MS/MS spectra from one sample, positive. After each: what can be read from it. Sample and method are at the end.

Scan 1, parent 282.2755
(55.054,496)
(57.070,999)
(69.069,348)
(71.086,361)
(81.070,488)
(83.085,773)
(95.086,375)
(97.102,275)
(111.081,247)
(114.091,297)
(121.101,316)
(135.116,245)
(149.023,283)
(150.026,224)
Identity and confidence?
Tentative composition C18H36NO+. Retention 606 s.
Peak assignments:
- 55.054: C4H7+
- 57.070: C4H9+
- 69.069: C5H9+
- 71.086: C5H11+
- 81.070: C6H9+
- 83.085: C6H11+
- 95.086: C7H11+
- 97.102: C7H13+
- 111.081: C7H11O+
- 114.091: C6H12NO+
- 121.101: C9H13+
- 135.116: C10H15+

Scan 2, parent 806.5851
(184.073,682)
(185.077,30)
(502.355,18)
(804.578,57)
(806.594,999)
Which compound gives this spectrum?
Tentatively the lipid PS 37:0 (C43H84NO10P, [M+H]+). Retention 618 s.
Peak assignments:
- 184.073: C5H15NO4P+
- 806.594: precursor

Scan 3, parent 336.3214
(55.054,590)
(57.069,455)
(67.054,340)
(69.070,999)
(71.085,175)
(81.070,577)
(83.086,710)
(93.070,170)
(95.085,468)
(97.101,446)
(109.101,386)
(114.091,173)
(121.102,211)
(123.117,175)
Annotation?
Tentatively the lipid FA 22:2 amide (C22H41NO, [M+H]+). Retention 640 s.
Peak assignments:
- 55.054: C4H7+
- 57.069: C4H9+
- 67.054: C5H7+
- 69.070: C5H9+
- 71.085: C5H11+
- 81.070: C6H9+
- 83.086: C6H11+
- 93.070: C7H9+
- 95.085: C7H11+
- 97.101: C7H13+
- 109.101: C8H13+
- 114.091: C6H12NO+
- 121.102: C9H13+
- 123.117: C9H15+

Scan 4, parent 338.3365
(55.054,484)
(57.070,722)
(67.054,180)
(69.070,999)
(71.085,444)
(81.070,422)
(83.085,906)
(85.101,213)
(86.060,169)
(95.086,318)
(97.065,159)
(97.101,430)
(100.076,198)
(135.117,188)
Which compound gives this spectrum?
Tentatively the lipid FA 22:1 amide (C22H43NO, [M+H]+). Retention 660 s.
Peak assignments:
- 55.054: C4H7+
- 57.070: C4H9+
- 67.054: C5H7+
- 69.070: C5H9+
- 71.085: C5H11+
- 81.070: C6H9+
- 83.085: C6H11+
- 85.101: C6H13+
- 86.060: C4H8NO+
- 95.086: C7H11+
- 97.065: C6H9O+
- 97.101: C7H13+
- 100.076: C5H10NO+
- 135.117: C10H15+

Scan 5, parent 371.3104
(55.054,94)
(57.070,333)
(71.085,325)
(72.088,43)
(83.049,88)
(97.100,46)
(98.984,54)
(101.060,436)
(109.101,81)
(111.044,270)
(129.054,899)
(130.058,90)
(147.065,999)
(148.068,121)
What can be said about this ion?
Likely Di(2-ethylhexyl) adipate, CCCCC(CC)COC(=O)CCCCC(=O)OCC(CC)CCCC (C22H42O4, [M+H]+). Retention 664 s.
Peak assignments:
- 55.054: C4H7+
- 57.070: C4H9+
- 71.085: C5H11+
- 83.049: C5H7O+
- 97.100: C7H13+
- 101.060: C5H9O2+
- 109.101: C8H13+
- 111.044: C6H7O2+
- 129.054: C6H9O3+
- 147.065: C6H11O4+
Ranked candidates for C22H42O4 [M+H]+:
- Di(2-ethylhexyl) adipate, CCCCC(CC)COC(=O)CCCCC(=O)OCC(CC)CCCC, p=0.87
- none of these, p=0.13

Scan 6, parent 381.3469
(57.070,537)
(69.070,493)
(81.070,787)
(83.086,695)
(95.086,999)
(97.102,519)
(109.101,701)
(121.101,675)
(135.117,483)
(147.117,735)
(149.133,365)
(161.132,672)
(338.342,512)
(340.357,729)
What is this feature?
The ion is C28H45+. This scan alone may not settle the call. Retention 690 s.
Peak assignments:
- 57.070: C4H9+
- 69.070: C5H9+
- 81.070: C6H9+
- 83.086: C6H11+
- 95.086: C7H11+
- 97.102: C7H13+
- 109.101: C8H13+
- 121.101: C9H13+
- 135.117: C10H15+
- 147.117: C11H15+
- 149.133: C11H17+
- 161.132: C12H17+
Ranked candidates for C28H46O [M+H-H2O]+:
- 24-Methylenecholesterol, C=C(CCC(C)C1CCC2C3CC=C4CC(O)CCC4(C)C3CCC12C)C(C)C, p=0.10
- none of these, p=0.90

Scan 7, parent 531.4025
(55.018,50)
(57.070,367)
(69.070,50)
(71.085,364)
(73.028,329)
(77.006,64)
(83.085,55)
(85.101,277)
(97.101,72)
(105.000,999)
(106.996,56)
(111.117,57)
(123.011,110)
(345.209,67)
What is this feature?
[M+H]+ of C30H58O5S; probably CCCCCCCCCCCCOC(=O)CCSCCC(=O)OCCCCCCC(O)CCCCC or a near isomer. Likely class: Carboxylic acids and derivatives. Retention 694 s.
Peak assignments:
- 55.018: C3H3O+
- 57.070: C4H9+
- 69.070: C5H9+
- 71.085: C5H11+
- 73.028: C3H5O2+
- 77.006: C2H5OS+
- 83.085: C6H11+
- 85.101: C6H13+
- 97.101: C7H13+
- 105.000: C3H5O2S+
- 111.117: C8H15+
- 123.011: C3H7O3S+
- 345.209: C18H33O4S+
Ranked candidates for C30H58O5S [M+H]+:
- Didodecyl 3,3'-sulphinylbispropionate, CCCCCCCCCCCCOC(=O)CC[S+]([O-])CCC(=O)OCCCCCCCCCCCC, p=0.30
- CCCCCCCCCCCCOC(=O)CCSCCC(=O)OCCCCCCC(O)CCCCC, p=0.05
- CCCCCCCCCCCCOC(=O)CCSCC(O)C(=O)OCCCCCCCCCCCC, p=0.04
- CC(C)CCCCCCCCCOC(=O)CC[S+]([O-])CCC(=O)OCCCCCCCCCC(C)C (in silico), p=0.03
- CCCCCCCCCCCCOC(=O)CCSCCC(=O)OCCCCCCCCCCCCO (in silico), p=0.03
- none of these, p=0.55

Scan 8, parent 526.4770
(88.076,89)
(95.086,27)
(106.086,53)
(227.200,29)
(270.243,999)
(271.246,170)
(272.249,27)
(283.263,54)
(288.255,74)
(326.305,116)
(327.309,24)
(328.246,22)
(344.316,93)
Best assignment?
The ion is C32H64NO4+. This scan alone may not settle the call. Retention 703 s.
Peak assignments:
- 88.076: C4H10NO+
- 106.086: C4H12NO2+
- 270.243: C16H32NO2+
- 283.263: C18H35O2+
- 326.305: C20H40NO2+
- 344.316: C20H42NO3+

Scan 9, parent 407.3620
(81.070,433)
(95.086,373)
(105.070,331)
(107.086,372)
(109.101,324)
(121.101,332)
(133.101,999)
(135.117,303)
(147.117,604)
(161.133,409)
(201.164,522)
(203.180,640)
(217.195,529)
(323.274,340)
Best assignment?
Tentative composition C30H47+. This scan alone may not settle the call. Retention 710 s.
Peak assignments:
- 81.070: C6H9+
- 95.086: C7H11+
- 105.070: C8H9+
- 107.086: C8H11+
- 109.101: C8H13+
- 121.101: C9H13+
- 133.101: C10H13+
- 135.117: C10H15+
- 147.117: C11H15+
- 161.133: C12H17+
- 201.164: C15H21+
- 203.180: C15H23+
- 217.195: C16H25+
- 323.274: C24H35+ (C6H12 lost)

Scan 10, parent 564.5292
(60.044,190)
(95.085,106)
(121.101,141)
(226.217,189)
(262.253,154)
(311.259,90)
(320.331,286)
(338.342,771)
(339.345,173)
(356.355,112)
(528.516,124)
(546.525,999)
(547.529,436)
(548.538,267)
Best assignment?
Tentatively the lipid Cer 36:2;O2 (C36H69NO3, [M+H]+). Retention 714 s.
Peak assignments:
- 60.044: C2H6NO+
- 95.085: C7H11+
- 121.101: C9H13+
- 226.217: C14H28NO+
- 262.253: C18H32N+
- 311.259: C19H35O3+
- 320.331: C22H42N+
- 338.342: C22H44NO+
- 546.525: C36H68NO2+ (H2O lost)

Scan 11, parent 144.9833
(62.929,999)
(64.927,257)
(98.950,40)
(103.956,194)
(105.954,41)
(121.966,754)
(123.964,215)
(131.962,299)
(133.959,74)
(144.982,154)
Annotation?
Reads as inorganic or metal-containing ion. Retention 767 s.

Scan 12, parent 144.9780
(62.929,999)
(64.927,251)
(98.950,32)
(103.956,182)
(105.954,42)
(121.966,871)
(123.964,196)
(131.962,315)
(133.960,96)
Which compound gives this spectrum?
Reads as inorganic or metal-containing ion. Retention 775 s.

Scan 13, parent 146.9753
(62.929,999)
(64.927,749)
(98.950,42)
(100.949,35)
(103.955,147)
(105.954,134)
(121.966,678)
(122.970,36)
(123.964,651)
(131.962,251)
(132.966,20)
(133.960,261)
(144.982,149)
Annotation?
Reads as inorganic or metal-containing ion. Retention 779 s.

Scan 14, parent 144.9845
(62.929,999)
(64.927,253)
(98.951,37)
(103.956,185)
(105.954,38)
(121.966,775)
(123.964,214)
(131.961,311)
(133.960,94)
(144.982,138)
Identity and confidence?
Reads as inorganic or metal-containing ion. Retention 793 s.

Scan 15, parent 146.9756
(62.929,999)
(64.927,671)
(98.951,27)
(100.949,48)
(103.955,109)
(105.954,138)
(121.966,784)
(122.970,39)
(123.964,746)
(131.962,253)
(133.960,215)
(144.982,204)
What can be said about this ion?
Reads as inorganic or metal-containing ion. Retention 832 s.

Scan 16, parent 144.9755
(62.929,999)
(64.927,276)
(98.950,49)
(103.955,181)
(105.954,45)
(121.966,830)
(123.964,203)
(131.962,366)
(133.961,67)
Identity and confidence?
Reads as inorganic or metal-containing ion. Retention 842 s.

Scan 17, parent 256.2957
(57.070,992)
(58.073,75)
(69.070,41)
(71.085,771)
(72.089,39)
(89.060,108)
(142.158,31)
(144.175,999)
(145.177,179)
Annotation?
Tentative composition C17H38N+. Retention 844 s.
Peak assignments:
- 57.070: C4H9+
- 69.070: C5H9+
- 71.085: C5H11+
- 144.175: C9H22N+

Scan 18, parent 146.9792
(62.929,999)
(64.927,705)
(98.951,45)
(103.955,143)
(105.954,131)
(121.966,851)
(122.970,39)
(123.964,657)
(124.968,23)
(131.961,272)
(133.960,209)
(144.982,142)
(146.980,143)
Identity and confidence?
Reads as inorganic or metal-containing ion. Retention 862 s.

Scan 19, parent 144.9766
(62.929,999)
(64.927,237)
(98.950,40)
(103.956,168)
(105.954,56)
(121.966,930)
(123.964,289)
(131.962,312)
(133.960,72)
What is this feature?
Reads as inorganic or metal-containing ion. Retention 869 s.

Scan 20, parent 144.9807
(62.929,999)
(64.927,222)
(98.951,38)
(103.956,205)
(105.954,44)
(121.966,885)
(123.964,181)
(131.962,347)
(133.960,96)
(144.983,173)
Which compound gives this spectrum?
Reads as inorganic or metal-containing ion. Retention 872 s.

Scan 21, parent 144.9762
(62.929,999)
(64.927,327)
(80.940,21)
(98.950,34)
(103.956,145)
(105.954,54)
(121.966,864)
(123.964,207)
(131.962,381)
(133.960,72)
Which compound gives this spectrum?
Reads as inorganic or metal-containing ion. Retention 918 s.

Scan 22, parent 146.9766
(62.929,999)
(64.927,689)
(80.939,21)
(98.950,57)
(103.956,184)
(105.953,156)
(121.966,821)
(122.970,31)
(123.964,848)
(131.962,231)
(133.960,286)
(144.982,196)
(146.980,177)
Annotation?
Reads as inorganic or metal-containing ion. Retention 926 s.

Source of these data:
Source: Taonia atomaria
Instrument: LCMS q-TOF
Study design: Surface metabolome of the brown alga Taonia atomaria was compared between basal, median and apical thallus parts sampled at two sites. Surface extracts were made by a 5 s methanol dip and analysed by LC-QToF MS in positive mode.
Material: thallus surface
Extract: methanol surface dip (5 s)
Data set: Taonia atomaria intrathallE project LCMS pos
